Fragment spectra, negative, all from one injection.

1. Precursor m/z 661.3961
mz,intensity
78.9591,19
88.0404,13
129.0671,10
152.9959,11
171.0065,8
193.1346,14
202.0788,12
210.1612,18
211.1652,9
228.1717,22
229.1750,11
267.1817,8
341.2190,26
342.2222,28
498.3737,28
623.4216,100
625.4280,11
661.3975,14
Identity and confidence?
Low-mass fragments fit 129.0671 C5H9N2O2-, 88.0404 C3H6NO2-.

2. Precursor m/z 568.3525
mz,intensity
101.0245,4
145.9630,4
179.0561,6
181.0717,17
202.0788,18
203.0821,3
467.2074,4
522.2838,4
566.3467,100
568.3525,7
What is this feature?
Likely the lipid LPC 18:1 (C26H52NO7P, [M+HCOO]-). The selected precursor is its M+2 isotope peak.

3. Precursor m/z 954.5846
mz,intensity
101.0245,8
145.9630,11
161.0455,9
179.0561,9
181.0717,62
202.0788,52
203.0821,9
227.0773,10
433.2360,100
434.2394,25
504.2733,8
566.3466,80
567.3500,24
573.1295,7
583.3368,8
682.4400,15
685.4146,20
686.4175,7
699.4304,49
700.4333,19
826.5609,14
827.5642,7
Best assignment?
Low-mass fragments fit 161.0455 C6H9O5-, 101.0245 C4H5O3-.

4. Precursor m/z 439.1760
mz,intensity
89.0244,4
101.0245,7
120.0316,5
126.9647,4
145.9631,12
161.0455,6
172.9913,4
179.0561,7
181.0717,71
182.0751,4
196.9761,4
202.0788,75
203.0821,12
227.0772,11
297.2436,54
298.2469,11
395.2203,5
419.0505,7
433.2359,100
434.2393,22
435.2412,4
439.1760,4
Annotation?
Best ion formula, uncertain: C25H27O7-. This scan alone may not settle the call. Some main peaks are unassigned, so the spectrum may be mixed.

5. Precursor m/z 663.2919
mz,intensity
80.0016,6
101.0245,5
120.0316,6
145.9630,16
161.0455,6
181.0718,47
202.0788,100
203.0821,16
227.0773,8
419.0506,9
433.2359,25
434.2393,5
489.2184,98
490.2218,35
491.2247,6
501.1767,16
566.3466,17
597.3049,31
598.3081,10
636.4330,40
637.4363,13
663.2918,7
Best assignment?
Low-mass fragments fit 161.0455 C6H9O5-, 101.0245 C4H5O3-.

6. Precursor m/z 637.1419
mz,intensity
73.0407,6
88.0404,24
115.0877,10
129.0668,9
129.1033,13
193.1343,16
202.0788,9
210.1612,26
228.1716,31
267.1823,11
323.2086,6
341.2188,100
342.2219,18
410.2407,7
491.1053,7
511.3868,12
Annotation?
Low-mass fragments fit 129.1033 C6H13N2O-, 129.0668 C5H9N2O2-, 115.0877 C5H11N2O-, 88.0404 C3H6NO2-, 73.0407 C2H5N2O-.

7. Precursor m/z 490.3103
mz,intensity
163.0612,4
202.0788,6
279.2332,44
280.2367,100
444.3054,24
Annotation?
The ion is C25H45O9-. The selected precursor is its M+1 isotope peak.

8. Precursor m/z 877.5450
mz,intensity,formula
152.9960,44,C3H6O5P-
433.2361,100,C21H38O7P-
434.2390,6,
What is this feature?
Best ion formula, uncertain: C45H82O14P-.
